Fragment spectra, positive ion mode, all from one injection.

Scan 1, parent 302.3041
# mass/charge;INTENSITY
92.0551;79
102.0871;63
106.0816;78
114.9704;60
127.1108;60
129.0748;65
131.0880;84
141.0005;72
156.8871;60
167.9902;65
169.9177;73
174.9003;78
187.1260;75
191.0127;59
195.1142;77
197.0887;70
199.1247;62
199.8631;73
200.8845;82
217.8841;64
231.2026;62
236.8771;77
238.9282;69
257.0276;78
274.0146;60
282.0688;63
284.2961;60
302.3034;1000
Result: Tentative composition C18H40NO2+. It comes off at 7.8 min.

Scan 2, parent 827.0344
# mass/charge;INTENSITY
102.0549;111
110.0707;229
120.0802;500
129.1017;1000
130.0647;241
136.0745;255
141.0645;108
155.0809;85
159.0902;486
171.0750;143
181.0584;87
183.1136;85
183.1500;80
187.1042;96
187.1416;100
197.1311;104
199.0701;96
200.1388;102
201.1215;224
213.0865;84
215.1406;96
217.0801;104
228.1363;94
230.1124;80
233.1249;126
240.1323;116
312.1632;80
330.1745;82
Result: Fragments with one fitting formula: 130.0647 C9H8N+, 102.0549 C4H8NO2+. Formula: undetermined. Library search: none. It comes off at 7.9 min.

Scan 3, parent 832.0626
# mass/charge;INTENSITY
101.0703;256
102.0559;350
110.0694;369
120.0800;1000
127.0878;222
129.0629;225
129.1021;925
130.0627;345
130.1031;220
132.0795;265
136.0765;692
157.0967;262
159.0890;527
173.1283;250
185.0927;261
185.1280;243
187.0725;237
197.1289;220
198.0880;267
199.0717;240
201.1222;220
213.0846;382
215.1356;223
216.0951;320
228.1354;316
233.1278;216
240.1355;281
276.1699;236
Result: Fragments with one fitting formula: 101.0703 C4H9N2O+. Formula: undetermined. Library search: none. It comes off at 7.9 min.

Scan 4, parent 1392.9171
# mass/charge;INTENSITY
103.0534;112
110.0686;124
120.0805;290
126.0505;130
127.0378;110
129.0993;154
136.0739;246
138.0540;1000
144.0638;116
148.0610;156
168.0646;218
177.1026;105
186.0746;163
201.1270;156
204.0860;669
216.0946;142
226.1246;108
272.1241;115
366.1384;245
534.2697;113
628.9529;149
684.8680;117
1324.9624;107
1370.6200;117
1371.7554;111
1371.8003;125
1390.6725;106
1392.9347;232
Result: Fragments with one fitting formula: 103.0534 C8H7+. Formula: undetermined. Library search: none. It comes off at 8.0 min.

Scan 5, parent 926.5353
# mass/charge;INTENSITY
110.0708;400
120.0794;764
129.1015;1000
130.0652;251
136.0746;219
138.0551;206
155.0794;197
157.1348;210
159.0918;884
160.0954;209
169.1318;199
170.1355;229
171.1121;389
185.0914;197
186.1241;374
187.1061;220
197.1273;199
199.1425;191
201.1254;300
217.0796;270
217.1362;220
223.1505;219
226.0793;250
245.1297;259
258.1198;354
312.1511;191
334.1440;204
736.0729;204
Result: Fragments with one fitting formula: 138.0551 C7H8NO2+, 130.0652 C9H8N+. Formula: undetermined. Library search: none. It comes off at 8.1 min.

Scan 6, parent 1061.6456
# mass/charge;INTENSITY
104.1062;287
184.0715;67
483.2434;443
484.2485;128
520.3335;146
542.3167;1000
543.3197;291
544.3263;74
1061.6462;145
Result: Tentative composition C52H100N2NaO14P2+. Another ion of the same compound would help confirm this. Some main peaks are unassigned, so the spectrum may be mixed. It comes off at 8.5 min.

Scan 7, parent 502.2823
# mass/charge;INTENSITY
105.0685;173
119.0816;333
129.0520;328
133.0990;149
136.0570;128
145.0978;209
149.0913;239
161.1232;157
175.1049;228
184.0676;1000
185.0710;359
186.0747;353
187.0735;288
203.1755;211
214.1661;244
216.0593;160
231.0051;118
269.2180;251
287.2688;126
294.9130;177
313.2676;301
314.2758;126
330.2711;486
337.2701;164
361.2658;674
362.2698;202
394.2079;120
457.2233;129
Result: Precursor loses C2H7N to 457.2233. Formula: undetermined. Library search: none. It comes off at 8.5 min.

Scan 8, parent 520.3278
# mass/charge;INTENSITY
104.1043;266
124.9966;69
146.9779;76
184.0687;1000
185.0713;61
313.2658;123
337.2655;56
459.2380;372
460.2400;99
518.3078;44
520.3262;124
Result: Tentative composition C24H50NNaO7P+. What was isolated is the M+2 isotope of that ion. It comes off at 8.7 min.

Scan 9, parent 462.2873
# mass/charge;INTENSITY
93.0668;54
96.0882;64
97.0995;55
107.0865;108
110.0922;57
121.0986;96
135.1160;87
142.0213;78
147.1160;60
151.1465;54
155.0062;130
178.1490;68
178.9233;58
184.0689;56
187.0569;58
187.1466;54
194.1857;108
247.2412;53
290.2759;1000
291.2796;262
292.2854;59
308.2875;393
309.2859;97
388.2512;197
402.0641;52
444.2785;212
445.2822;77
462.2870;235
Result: Fragments with one fitting formula: 147.1160 C11H15+, 135.1160 C10H15+, 97.0995 C7H13+. Formula: undetermined. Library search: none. It comes off at 8.7 min.

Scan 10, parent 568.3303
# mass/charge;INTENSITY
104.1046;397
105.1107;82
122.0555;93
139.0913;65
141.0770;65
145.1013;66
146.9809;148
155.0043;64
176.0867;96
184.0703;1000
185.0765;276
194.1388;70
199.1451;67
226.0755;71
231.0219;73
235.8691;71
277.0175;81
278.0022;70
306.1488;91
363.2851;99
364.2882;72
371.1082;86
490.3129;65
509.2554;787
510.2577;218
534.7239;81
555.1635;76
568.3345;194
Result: Precursor loses C3H9N to 509.2554. Fragments with one fitting formula: 145.1013 C11H13+. Formula: undetermined. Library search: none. It comes off at 8.8 min.

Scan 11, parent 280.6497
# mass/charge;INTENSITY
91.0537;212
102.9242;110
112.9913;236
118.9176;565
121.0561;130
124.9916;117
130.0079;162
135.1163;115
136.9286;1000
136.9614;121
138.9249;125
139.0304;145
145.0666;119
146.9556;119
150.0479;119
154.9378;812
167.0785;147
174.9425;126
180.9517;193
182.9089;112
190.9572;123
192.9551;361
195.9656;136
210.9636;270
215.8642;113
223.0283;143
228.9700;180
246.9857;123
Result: Formula: undetermined. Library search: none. It comes off at 8.9 min.

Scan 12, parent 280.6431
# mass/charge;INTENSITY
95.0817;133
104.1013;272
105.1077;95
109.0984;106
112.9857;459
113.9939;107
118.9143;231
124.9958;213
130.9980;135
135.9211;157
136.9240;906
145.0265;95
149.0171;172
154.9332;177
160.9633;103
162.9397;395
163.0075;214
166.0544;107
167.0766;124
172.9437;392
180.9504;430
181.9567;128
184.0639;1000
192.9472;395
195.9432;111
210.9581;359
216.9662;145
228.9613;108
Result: Formula: undetermined. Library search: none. It comes off at 9.0 min.

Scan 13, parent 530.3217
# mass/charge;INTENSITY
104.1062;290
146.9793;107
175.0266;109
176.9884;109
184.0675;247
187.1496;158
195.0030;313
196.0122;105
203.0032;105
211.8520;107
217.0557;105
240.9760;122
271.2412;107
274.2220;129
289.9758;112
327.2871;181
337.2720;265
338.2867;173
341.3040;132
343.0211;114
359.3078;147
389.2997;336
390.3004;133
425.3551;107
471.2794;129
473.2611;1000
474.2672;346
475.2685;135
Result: Tentative composition C27H49NO7P+. This scan alone may not settle the call. It comes off at 9.1 min.
Peaks: 104.1062: C5H14NO+; 195.0030: C5H8O6P+; 271.2412: C20H31+; 327.2871: C20H39O3+; 337.2720: C21H37O3+; 341.3040: C21H41O3+; 389.2997: C25H41O3+; 473.2611: C24H42O7P+ (C3H7N lost)

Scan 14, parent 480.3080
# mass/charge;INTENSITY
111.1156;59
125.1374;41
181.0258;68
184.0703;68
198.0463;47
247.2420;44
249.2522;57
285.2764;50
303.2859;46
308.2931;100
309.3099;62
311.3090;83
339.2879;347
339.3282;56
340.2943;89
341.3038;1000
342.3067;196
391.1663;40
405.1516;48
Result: Tentative composition C23H47NO7P+. Class: Glycerophospholipids. It comes off at 9.2 min.
Peaks: 111.1156: C8H15+; 181.0258: C5H10O5P+; 247.2420: C18H31+; 285.2764: C18H37O2+; 303.2859: C18H39O3+; 308.2931: C20H38NO+; 339.2879: C21H39O3+; 341.3038: C21H41O3+

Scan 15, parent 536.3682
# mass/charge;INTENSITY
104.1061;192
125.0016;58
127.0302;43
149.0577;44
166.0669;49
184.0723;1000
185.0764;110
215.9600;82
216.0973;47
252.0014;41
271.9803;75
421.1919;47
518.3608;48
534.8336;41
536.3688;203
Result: A weak lead: LPC 19:1 or its isomer PC O-19:1, C27H54NO7P, [M+H]+. It comes off at 9.3 min.
Peaks: 104.1061: C5H14NO+; 149.0577: C9H9O2+; 184.0723: C5H15NO4P+; 216.0973: C6H19NO5P+; 518.3608: C27H53NO6P+ (H2O lost); 536.3688: C27H55NO7P+ (precursor)

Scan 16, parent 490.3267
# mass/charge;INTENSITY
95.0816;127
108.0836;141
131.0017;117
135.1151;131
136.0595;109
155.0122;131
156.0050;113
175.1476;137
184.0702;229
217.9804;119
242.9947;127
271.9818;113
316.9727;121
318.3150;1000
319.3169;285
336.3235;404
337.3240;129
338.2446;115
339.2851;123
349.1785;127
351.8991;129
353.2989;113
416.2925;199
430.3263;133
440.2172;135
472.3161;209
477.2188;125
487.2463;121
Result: Tentative composition C25H49NO6P+. This scan alone may not settle the call. It comes off at 9.3 min.

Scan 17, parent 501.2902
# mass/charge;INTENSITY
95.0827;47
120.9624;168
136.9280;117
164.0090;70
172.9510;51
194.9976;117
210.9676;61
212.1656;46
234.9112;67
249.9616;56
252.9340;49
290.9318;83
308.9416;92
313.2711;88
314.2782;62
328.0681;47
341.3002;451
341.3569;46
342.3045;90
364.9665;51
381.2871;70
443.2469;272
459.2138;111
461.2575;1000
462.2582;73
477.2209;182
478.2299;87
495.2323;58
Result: Tentative composition C24H47NaO7P+. Another ion of the same compound would help confirm this. It comes off at 9.4 min.
Peaks: 313.2711: C19H37O3+; 341.3002: C21H41O3+; 443.2469: C21H41NaO6P+ (C3H6O lost); 461.2575: C21H43NaO7P+ (C3H4 lost)

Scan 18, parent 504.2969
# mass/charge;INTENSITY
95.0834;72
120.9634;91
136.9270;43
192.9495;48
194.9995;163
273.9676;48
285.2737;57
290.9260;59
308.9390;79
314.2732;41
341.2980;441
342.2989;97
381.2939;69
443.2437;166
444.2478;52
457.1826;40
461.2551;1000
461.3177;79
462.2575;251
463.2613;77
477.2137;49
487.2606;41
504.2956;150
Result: Tentative composition C28H42NO7+. This spectrum alone may not be enough to confirm it. It comes off at 9.4 min.

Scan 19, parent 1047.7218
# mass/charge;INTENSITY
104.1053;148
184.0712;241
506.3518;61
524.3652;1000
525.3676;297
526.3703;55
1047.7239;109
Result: Composition C52H109N2O14P2+; not identified further. Some main peaks are unassigned, so the spectrum may be mixed. It comes off at 9.4 min.

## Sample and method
Organism or sample type: Homo sapiens
Acquired on: maXis
Method: aqueous extract, maXis
Material: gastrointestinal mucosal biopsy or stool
Data set: Human dataset
Tags: Human, Gastrointestinal tract
Accession: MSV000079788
